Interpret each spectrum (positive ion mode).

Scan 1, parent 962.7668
293.2117[100] "C18H29O3+";
631.4943[62] "C39H67O6+";
617.5146[47] "C39H69O5+";
601.5208[41] "C39H69O4+";
629.4781[38] "C39H65O6+";
109.1012[34] "C8H13+";
277.2169[30] "C18H29O2+";
599.5031[25] "C39H67O4+";
121.1013[24];
615.4999[22] "C39H67O5+";
275.2017[22] "C18H27O2+";
645.4731[22] "C39H65O7+";
877.7286[22];
493.3901[21] "C30H53O5+";
135.1170[20];
105.0700[19] "C8H9+";
339.2908[19] "C21H39O3+";
531.4064[18] "C33H55O5+";
107.0855[17] "C8H11+";
647.4890[17] "C39H67O7+";
133.1014[15] "C10H13+";
491.3739[14] "C30H51O5+"
Ion formula probably C57H104NO10+. Retention 461 s. CE 35.

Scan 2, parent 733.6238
184.0738[100] "C5H15NO4P+";
89.0598[7];
133.0861[7];
86.0965[5] "C5H12N+";
125.0000[5] "C2H6O4P+";
177.1127[4];
733.6260[4] "precursor"
Ion C41H86N2O6P+, likely [M+H]+ of C41H85N2O6P; structure open. Class: Sphingolipids. Confidence 0.90. The spectrum may be mixed. Retention 462 s. CE 35.

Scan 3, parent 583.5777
264.2692[100] "C18H34N+";
520.5104[47] "C34H66NO2+ loss of C2H9NO";
548.4771[14];
282.2797[11] "C18H36NO+";
252.2692[9] "C17H34N+";
502.5002[7] "C34H64NO+ loss of C2H11NO2";
286.2465[3];
312.2621[3];
81.0699[3];
311.2591[3];
95.0856[3];
82.0652[2];
285.2430[2];
89.0598[2];
338.2782[2]
A weak lead: Cer 36:1;O2, C36H71NO3, [M+NH4]+. Confidence 0.61. The spectrum may be mixed. Retention 463 s. CE 35.

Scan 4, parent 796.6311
575.5052[100] "C37H67O4+";
479.3383[82] "C28H47O6+";
525.3802[69] "C30H53O7+";
549.4893[69] "C35H65O4+";
467.3747[63] "C28H51O5+";
505.3542[55];
95.0856[55] "C7H11+";
507.3695[52] "C30H51O6+";
523.3637[50] "C30H51O7+";
497.3482[47] "C28H49O7+";
109.1013[45] "C8H13+";
121.1013[38];
277.2171[34] "C18H29O2+";
477.3582[33] "C29H49O5+";
589.4850[31] "C37H65O5+";
184.0737[30] "C9H12O4+•";
339.2907[29] "C21H39O3+";
313.2744[29] "C19H37O3+";
311.2588[25] "C19H35O3+";
123.0805[25] "C8H11O+";
551.3965[24] "C32H55O7+";
135.1171[21]
Ion formula probably C46H86NO9+. Confidence 0.55. Retention 463 s. CE 35.

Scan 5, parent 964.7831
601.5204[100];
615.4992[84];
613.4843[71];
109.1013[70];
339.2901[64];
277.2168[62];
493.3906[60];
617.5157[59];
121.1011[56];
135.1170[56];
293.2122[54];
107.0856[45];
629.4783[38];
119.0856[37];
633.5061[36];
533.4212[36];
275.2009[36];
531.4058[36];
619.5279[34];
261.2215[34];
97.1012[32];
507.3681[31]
By mass alone: 119.0856 C9H11+, 109.1013 C8H13+, 107.0856 C8H11+, 97.1012 C7H13+. No formula scored well. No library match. Retention 464 s. CE 35.

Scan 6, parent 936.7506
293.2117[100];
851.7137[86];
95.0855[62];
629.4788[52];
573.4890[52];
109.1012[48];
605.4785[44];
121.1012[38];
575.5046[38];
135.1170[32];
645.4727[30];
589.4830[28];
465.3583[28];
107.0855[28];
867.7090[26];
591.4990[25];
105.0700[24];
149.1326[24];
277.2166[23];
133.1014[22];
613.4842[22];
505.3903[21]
By mass alone: 149.1326 C11H17+, 133.1014 C10H13+, 109.1012 C8H13+, 107.0855 C8H11+, 105.0700 C8H9+, 95.0855 C7H11+. No formula scored well. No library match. Retention 463 s. CE 35.

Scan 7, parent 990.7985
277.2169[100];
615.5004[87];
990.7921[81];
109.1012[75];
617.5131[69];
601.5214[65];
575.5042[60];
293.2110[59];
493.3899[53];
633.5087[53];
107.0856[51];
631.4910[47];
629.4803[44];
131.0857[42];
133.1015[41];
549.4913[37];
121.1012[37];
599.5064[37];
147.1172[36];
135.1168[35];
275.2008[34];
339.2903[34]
By mass alone: 147.1172 C11H15+, 133.1015 C10H13+, 131.0857 C10H11+, 109.1012 C8H13+, 107.0856 C8H11+. No formula scored well. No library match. Retention 461 s. CE 35.

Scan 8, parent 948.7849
615.4998[100] "C39H67O5+";
877.7275[97] "C57H97O6+ loss of H9NO3";
601.5208[95] "C39H69O4+";
613.4830[95];
617.5142[92] "C39H69O5+";
895.7365[85] "C57H99O7+ loss of 2 H2O + NH3";
277.2166[78] "C18H29O2+";
629.4776[75];
293.2122[62] "C18H29O3+";
589.4848[62] "C37H65O5+";
591.4983[61] "C37H67O5+";
573.4896[60] "C37H65O4+";
631.4919[57] "C39H67O6+";
95.0855[54] "C7H11+";
109.1012[51] "C8H13+";
867.7098[50] "C55H95O7+ loss of C2H11NO2";
121.1013[47];
575.5044[42] "C37H67O4+";
135.1168[36];
339.2908[36] "C21H39O3+";
491.3732[36] "C30H51O5+";
105.0700[34] "C8H9+"
Ion formula probably C57H106NO9+. Confidence 0.69. Retention 460 s. CE 35.

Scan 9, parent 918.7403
277.2169[100] "C18H29O2+";
589.4836[99] "C37H65O5+";
627.4631[56];
293.2120[52] "C18H29O3+";
849.6983[40];
573.4888[33] "C37H65O4+";
95.0856[30] "C7H11+";
865.6924[26] "C55H93O7+ loss of 2 H2O + NH3";
93.0699[25] "C7H9+";
605.4789[25] "C37H65O6+";
587.4685[24] "C37H63O5+";
121.1013[23];
109.1012[22] "C8H13+";
151.1121[21] "C10H15O+";
601.4473[21] "C37H61O6+";
883.7005[20] "C55H95O8+ loss of H2O + NH3";
261.2218[19] "C18H29O+";
107.0856[18] "C8H11+";
119.0856[18] "C9H11+";
631.4957[18] "C39H67O6+";
135.1170[17];
591.4985[17] "C37H67O5+"
Ion formula probably C55H100NO9+. Retention 462 s. CE 35.

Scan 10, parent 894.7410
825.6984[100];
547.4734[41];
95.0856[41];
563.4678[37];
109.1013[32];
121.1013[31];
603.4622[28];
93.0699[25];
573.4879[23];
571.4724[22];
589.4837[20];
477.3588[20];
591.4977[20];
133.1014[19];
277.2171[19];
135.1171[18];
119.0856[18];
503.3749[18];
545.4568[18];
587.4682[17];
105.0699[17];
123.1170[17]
By mass alone: 133.1014 C10H13+, 123.1170 C9H15+, 119.0856 C9H11+, 109.1013 C8H13+, 105.0699 C8H9+, 95.0856 C7H11+, 93.0699 C7H9+. No formula scored well. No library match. Retention 461 s. CE 35.

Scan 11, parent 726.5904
227.1283[100] "C12H19O4+";
521.4576[81] "C33H61O4+";
427.3069[49] "C24H43O6+";
691.5522[47] "C42H75O7+ loss of H2O + NH3";
509.3849[42] "C30H53O6+";
125.0963[31] "C8H13O+";
189.1126[29] "C9H17O4+";
97.1014[28] "C7H13+";
455.3384[25] "C26H47O6+";
89.0599[23];
453.3228[23] "C26H45O6+";
481.3535[19] "C28H49O6+";
483.3700[19] "C28H51O6+";
133.0862[14];
83.0857[14] "C6H11+";
95.0857[14] "C7H11+";
491.3744[13];
107.0857[11] "C8H11+";
109.1014[8] "C8H13+";
463.3426[7];
85.1014[7] "C6H13+";
135.1172[6]
Ion formula probably C42H80NO8+. The spectrum may be mixed. Retention 460 s. CE 35.

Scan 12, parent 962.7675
293.2122[100] "C18H29O3+";
631.4958[45] "C39H67O6+";
601.5219[33] "C39H69O4+";
629.4799[32] "C39H65O6+";
617.5156[26] "C39H69O5+";
109.1014[23] "C8H13+";
135.1172[23];
645.4758[19] "C39H65O7+";
613.4838[18] "C39H65O5+";
121.1014[18];
133.1015[18] "C10H13+";
877.7299[18];
277.2175[17] "C18H29O2+";
107.0857[16] "C8H11+";
599.5048[16] "C39H67O4+";
275.2015[16] "C18H27O2+";
531.4063[15] "C33H55O5+";
149.1330[13] "C11H17+";
615.4976[12] "C39H67O5+";
105.0700[12] "C8H9+";
147.1174[12] "C11H15+";
339.2915[12] "C24H37N+•"
Ion formula probably C57H104NO10+. Retention 464 s. CE 35.

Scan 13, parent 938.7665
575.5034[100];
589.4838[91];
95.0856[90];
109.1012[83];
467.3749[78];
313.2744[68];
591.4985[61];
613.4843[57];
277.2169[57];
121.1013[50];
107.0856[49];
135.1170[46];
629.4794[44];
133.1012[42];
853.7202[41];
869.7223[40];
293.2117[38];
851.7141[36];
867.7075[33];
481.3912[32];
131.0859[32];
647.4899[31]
By mass alone: 133.1012 C10H13+, 131.0859 C10H11+, 109.1012 C8H13+, 107.0856 C8H11+, 95.0856 C7H11+. No formula scored well. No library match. Retention 462 s. CE 35.

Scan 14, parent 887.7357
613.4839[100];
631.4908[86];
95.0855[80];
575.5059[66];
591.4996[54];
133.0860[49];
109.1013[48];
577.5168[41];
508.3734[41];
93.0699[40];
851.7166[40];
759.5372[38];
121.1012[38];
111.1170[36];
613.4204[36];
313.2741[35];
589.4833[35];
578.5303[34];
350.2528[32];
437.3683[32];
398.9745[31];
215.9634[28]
By mass alone: 133.0860 C6H13O3+, 111.1170 C8H15+, 109.1013 C8H13+, 95.0855 C7H11+, 93.0699 C7H9+. Commonly read as 133.0860 (polyethylene glycol unit), though other structures fit. No formula scored well. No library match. Retention 464 s. CE 35.

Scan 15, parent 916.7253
277.2168[100] "C18H29O2+";
587.4690[90] "C37H63O5+";
293.2118[51] "C18H29O3+";
589.4849[40] "C37H65O5+";
611.4693[39] "C39H63O5+";
643.4586[33] "C39H63O7+";
828.6070[31];
881.6885[27] "C55H93O8+ loss of H2O + NH3";
627.4631[24] "C39H63O6+";
571.4739[23] "C37H63O4+";
135.1169[19];
151.1119[18] "C10H15O+";
179.1432[17] "C12H19O+";
95.0855[16] "C7H11+";
603.4641[16] "C37H63O6+";
121.1013[16];
605.4802[16] "C37H65O6+";
109.1012[14] "C8H13+";
645.4749[14] "C39H65O7+";
161.1327[14] "C12H17+";
93.0699[13] "C7H9+";
631.4954[12] "C39H67O6+"
Ion formula probably C55H98NO9+. Retention 462 s. CE 35.

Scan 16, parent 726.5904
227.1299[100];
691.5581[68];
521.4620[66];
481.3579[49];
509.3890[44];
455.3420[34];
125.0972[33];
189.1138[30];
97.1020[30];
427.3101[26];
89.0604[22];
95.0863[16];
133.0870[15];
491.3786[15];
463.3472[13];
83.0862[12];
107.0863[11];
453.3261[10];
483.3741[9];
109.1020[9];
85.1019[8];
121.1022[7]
Ion formula probably C42H80NO8+. The spectrum may be mixed. Retention 464 s. CE 35.

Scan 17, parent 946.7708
293.2115[100] "C18H29O3+";
629.4781[98] "C39H65O6+";
631.4943[81] "C39H67O6+";
277.2167[63] "C18H29O2+";
617.5140[61] "C39H69O5+";
615.4993[56] "C39H67O5+";
601.5201[52] "C39H69O4+";
589.4834[50] "C37H65O5+";
95.0855[35] "C7H11+";
893.7232[32] "C57H97O7+ loss of 2 H2O + NH3";
135.1169[24];
109.1012[22] "C8H13+";
627.4633[21];
877.7228[20];
121.1012[20];
107.0855[19] "C8H11+";
599.5035[18] "C39H67O4+";
339.2905[17] "C21H39O3+";
261.2216[17] "C18H29O+";
611.4677[17];
613.4816[16] "C39H65O5+";
793.6365[14]
Ion formula probably C57H104NO9+. Retention 462 s. CE 35.

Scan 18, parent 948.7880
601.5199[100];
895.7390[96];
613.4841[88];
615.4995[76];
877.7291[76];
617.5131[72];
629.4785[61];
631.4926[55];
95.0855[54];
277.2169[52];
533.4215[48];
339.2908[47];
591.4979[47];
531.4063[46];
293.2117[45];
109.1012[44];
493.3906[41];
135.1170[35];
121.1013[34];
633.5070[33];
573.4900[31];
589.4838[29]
By mass alone: 109.1012 C8H13+, 95.0855 C7H11+. No formula scored well. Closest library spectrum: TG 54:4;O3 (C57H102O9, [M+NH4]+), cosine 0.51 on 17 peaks; too weak to name it. Retention 464 s. CE 35.

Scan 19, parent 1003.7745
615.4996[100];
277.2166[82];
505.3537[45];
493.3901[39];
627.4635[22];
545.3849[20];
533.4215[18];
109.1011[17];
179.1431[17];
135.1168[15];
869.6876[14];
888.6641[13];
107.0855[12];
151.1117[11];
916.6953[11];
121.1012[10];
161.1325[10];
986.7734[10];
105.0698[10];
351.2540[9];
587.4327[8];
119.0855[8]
By mass alone: 161.1325 C12H17+, 151.1117 C10H15O+, 119.0855 C9H11+, 109.1011 C8H13+, 107.0855 C8H11+, 105.0698 C8H9+. No formula scored well. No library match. Retention 464 s. CE 35.

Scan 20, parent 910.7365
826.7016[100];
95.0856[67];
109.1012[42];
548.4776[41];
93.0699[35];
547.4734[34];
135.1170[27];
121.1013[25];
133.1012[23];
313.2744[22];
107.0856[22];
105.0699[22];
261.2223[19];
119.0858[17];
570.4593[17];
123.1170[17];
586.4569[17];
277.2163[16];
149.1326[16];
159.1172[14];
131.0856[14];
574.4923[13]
By mass alone: 159.1172 C12H15+, 149.1326 C11H17+, 133.1012 C10H13+, 131.0856 C10H11+, 123.1170 C9H15+, 119.0858 C9H11+, 109.1012 C8H13+, 107.0856 C8H11+, 105.0699 C8H9+, 95.0856 C7H11+, 93.0699 C7H9+. No formula scored well. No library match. Retention 464 s. CE 35.

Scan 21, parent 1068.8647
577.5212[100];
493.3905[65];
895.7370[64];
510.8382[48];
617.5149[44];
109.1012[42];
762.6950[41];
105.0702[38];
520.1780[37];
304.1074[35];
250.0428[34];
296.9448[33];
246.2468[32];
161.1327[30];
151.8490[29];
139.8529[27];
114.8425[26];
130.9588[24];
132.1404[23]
By mass alone: 161.1327 C12H17+, 109.1012 C8H13+, 105.0702 C8H9+. No formula scored well. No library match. Retention 463 s. CE 35.

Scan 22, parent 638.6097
638.6104[100] "precursor";
283.2638[94] "C18H35O2+";
311.2953[83] "C20H39O2+";
89.0597[66];
133.0860[40];
177.1126[15];
87.0441[13] "C4H7O2+";
299.0618[8];
85.1012[8] "C6H13+";
97.1012[6] "C7H13+";
134.0895[6];
90.0632[6];
83.0856[5] "C6H11+";
221.1388[5];
117.0910[4] "C6H13O2+";
341.3426[4] "C22H45O2+";
155.0994[4];
594.0986[3];
466.3719[3];
81.0698[3];
222.1429[3];
575.3992[3]
The ion is C40H80NO4+. This scan alone may not settle the call. Confidence 0.93. The spectrum may be mixed. Retention 461 s. CE 35.

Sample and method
Sample origin: Homo sapiens
Acquired on: Obitrap ID-X Tribrid
Study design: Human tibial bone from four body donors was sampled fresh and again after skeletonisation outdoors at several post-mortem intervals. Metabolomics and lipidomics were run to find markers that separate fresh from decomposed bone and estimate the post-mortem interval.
Time: 2-10 days (fresh, pre-placement)
Material: tibial bone
Method: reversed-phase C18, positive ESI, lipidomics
Clinical group: deceased body donor
Decomposition stage: Fresh
Data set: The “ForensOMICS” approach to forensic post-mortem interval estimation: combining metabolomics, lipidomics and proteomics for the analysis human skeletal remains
